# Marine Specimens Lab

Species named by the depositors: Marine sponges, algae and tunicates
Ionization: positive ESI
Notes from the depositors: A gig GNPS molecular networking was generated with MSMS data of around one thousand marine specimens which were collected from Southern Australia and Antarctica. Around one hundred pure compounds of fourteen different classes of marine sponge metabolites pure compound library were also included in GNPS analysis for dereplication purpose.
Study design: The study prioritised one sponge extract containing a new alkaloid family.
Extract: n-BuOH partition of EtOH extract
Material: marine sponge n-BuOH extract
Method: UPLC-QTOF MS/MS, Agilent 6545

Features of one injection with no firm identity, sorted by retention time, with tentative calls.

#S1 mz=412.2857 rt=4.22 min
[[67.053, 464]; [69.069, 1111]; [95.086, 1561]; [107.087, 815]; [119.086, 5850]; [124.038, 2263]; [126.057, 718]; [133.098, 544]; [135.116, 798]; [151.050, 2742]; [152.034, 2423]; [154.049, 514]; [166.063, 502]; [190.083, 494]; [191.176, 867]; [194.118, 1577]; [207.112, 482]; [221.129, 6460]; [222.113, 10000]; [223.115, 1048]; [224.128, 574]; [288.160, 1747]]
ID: Fragments with one fitting formula: 119.086 C9H11+, 95.086 C7H11+, 69.069 C5H9+. Formula: undetermined. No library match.

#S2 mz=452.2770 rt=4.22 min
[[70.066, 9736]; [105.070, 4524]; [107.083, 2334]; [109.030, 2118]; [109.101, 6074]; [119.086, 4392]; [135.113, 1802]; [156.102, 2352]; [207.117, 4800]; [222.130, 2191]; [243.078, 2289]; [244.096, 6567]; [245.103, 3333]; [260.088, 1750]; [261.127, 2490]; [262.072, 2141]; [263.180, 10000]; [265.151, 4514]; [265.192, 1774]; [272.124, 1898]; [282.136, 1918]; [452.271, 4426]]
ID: Fragments with one fitting formula: 119.086 C9H11+, 70.066 C4H8N+. Formula: undetermined. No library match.

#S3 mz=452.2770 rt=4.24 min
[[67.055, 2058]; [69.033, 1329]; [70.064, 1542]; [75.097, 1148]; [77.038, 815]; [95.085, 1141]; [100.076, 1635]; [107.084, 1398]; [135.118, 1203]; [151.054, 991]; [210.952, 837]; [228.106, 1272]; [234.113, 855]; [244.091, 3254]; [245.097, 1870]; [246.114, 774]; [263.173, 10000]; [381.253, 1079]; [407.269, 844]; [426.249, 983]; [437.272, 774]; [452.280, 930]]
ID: Fragments with one fitting formula: 70.064 C4H8N+, 67.055 C5H7+. Formula: undetermined. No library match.

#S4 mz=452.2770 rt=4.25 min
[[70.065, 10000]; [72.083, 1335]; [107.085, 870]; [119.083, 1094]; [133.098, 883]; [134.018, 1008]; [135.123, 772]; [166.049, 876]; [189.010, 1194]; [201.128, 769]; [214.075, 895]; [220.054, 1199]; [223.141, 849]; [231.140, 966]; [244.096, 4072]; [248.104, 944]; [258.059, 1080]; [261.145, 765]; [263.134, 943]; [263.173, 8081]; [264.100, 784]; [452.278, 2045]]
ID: Fragments with one fitting formula: 70.065 C4H8N+. Formula: undetermined. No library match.

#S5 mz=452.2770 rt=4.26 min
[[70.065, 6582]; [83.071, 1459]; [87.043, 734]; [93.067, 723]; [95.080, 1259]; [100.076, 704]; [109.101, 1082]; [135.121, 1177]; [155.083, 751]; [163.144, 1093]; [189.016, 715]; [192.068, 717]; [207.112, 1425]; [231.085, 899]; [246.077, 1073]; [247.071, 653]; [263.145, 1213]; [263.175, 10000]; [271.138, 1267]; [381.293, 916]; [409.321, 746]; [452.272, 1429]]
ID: Fragments with one fitting formula: 109.101 C8H13+, 87.043 C4H7O2+, 70.065 C4H8N+. Formula: undetermined. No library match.

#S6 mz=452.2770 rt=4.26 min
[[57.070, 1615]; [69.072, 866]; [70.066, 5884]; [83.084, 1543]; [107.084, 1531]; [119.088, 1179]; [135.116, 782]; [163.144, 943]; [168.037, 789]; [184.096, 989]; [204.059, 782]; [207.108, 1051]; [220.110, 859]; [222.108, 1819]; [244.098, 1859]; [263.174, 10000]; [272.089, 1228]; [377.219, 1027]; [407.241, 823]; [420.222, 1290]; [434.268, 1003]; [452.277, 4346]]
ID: Losses from the precursor: H2O to 434.268. Fragments with one fitting formula: 70.066 C4H8N+, 57.070 C4H9+. Tentative formulas, best first: C20H42N3O6S+ 0.16. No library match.

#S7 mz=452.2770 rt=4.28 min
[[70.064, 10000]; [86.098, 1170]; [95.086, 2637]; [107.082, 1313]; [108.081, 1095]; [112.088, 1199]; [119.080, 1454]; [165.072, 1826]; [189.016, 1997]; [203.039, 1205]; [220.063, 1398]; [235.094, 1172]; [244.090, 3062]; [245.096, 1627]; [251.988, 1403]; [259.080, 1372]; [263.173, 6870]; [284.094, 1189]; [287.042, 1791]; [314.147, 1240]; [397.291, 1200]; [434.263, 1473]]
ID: Fragments with one fitting formula: 119.080 C4H11N2O2+, 108.081 C7H10N+, 95.086 C7H11+, 70.064 C4H8N+. Formula: undetermined. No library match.

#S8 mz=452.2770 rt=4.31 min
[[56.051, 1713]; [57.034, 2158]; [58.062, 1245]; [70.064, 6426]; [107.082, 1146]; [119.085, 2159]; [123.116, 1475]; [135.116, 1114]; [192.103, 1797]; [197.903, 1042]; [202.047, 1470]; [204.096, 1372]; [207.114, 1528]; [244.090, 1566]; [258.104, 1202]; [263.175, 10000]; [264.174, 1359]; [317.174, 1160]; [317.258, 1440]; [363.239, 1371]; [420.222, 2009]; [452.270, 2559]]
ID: Fragments with one fitting formula: 119.085 C9H11+, 70.064 C4H8N+, 57.034 C3H5O+. Formula: undetermined. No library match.

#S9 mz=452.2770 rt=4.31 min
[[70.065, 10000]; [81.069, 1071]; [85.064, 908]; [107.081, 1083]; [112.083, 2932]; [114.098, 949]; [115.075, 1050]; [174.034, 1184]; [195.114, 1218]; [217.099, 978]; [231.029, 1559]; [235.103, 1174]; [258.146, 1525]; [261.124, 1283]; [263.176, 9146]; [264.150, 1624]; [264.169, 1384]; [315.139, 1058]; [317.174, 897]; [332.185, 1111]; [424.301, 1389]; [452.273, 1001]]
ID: Fragments with one fitting formula: 70.065 C4H8N+. Formula: undetermined. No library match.

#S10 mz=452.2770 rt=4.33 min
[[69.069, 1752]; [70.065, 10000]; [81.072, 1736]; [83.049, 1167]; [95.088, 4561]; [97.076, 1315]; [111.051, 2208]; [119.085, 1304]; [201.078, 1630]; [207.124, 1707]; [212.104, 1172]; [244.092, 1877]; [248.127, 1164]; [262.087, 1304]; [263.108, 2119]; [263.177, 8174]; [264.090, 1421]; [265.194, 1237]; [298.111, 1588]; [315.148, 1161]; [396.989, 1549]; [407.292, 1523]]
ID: Fragments with one fitting formula: 97.076 C5H9N2+, 70.065 C4H8N+, 69.069 C5H9+. Formula: undetermined. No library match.

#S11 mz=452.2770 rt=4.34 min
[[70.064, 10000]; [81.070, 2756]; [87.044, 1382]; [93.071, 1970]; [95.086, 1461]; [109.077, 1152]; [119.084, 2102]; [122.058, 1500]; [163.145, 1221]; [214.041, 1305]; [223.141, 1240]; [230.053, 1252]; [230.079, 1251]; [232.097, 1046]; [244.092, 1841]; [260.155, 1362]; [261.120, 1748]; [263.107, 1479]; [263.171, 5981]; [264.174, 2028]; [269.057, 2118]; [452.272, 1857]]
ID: Fragments with one fitting formula: 109.077 C6H9N2+, 95.086 C7H11+, 87.044 C4H7O2+, 81.070 C6H9+, 70.064 C4H8N+. Formula: undetermined. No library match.

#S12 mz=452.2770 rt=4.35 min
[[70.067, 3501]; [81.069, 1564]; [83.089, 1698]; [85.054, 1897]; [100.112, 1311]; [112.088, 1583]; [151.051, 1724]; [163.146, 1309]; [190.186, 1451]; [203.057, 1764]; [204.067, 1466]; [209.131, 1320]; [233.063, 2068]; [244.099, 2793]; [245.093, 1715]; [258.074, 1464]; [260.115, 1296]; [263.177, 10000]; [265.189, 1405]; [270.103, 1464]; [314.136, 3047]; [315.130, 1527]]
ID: Fragments with one fitting formula: 100.112 C6H14N+. Formula: undetermined. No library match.

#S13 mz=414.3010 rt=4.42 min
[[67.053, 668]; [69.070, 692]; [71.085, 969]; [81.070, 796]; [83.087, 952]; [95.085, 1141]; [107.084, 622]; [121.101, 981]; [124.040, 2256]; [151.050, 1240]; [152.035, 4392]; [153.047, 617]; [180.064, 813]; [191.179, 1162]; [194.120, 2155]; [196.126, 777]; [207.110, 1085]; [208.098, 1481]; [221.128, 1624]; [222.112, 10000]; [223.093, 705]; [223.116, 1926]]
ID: Fragments with one fitting formula: 121.101 C9H13+, 83.087 C6H11+, 71.085 C5H11+, 69.070 C5H9+. Formula: undetermined. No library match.

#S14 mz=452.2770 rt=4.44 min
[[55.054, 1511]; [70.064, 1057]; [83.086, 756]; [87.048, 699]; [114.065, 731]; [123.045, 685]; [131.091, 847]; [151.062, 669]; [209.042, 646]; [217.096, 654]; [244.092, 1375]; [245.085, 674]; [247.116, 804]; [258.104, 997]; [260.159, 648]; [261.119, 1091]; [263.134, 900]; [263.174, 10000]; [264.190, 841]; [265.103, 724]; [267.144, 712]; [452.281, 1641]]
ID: Fragments with one fitting formula: 83.086 C6H11+, 70.064 C4H8N+, 55.054 C4H7+. Formula: undetermined. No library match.

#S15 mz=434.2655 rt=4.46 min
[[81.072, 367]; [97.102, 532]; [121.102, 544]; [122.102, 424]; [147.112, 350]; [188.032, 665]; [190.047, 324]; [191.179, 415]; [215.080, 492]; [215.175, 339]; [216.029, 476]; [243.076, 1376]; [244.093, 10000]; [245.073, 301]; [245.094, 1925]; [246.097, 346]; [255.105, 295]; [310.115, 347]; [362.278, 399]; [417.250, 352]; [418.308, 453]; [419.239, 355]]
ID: Fragments with one fitting formula: 121.102 C9H13+, 97.102 C7H13+. Formula: undetermined. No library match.

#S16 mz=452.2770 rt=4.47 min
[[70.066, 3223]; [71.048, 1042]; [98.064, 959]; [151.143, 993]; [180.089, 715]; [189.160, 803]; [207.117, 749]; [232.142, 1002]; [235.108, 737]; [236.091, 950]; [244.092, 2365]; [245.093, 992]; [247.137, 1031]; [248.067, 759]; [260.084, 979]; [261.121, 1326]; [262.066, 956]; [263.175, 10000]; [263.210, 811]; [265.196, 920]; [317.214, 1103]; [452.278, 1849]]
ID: Fragments with one fitting formula: 70.066 C4H8N+. Formula: undetermined. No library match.

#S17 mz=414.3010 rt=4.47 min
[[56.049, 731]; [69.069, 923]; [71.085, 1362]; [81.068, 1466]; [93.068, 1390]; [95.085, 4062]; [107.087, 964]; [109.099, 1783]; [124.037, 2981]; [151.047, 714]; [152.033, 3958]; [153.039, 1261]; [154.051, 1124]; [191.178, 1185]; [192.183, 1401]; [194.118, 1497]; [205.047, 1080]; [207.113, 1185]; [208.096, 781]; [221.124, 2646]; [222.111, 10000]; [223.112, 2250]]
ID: Fragments with one fitting formula: 71.085 C5H11+, 69.069 C5H9+, 56.049 C3H6N+. Formula: undetermined. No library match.

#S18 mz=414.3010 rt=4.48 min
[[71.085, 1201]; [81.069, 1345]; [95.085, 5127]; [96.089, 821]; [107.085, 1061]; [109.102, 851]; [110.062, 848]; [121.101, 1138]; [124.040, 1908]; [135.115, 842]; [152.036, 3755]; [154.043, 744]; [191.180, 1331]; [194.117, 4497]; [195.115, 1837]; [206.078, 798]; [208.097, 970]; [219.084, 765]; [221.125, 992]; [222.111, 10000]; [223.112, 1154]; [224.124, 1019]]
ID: Fragments with one fitting formula: 109.102 C8H13+, 71.085 C5H11+. Formula: undetermined. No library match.

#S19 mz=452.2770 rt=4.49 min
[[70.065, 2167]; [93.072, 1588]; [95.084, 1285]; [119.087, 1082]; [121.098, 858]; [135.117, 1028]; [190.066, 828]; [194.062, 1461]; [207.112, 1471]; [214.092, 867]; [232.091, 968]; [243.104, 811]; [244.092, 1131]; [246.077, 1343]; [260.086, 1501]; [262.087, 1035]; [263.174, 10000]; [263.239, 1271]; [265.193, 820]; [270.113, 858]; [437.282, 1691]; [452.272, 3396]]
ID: Fragments with one fitting formula: 135.117 C10H15+, 70.065 C4H8N+. Formula: undetermined. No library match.

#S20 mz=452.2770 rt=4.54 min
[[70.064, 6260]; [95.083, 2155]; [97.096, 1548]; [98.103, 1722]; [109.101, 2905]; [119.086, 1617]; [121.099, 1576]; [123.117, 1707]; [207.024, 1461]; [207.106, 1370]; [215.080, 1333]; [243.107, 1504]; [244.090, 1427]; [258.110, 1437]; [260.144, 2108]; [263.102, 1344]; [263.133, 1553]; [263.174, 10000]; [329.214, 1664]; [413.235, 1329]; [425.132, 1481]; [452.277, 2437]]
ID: Fragments with one fitting formula: 123.117 C9H15+, 119.086 C9H11+, 70.064 C4H8N+. Formula: undetermined. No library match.

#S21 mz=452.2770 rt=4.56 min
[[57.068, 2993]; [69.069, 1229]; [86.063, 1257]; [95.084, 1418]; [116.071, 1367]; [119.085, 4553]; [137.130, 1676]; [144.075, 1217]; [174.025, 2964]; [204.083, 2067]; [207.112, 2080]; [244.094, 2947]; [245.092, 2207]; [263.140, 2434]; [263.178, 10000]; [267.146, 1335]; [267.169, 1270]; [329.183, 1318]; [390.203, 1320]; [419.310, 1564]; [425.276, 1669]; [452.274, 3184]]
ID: Fragments with one fitting formula: 144.075 C5H10N3O2+, 119.085 C9H11+, 116.071 C5H10NO2+, 69.069 C5H9+. Formula: undetermined. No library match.

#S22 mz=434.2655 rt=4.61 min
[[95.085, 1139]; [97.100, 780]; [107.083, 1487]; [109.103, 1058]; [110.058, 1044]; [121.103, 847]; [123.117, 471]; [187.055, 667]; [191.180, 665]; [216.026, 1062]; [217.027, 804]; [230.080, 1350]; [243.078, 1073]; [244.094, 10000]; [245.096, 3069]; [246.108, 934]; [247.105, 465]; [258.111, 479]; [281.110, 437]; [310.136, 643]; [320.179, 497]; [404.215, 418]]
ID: Fragments with one fitting formula: 109.103 C8H13+, 97.100 C7H13+. Formula: undetermined. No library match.
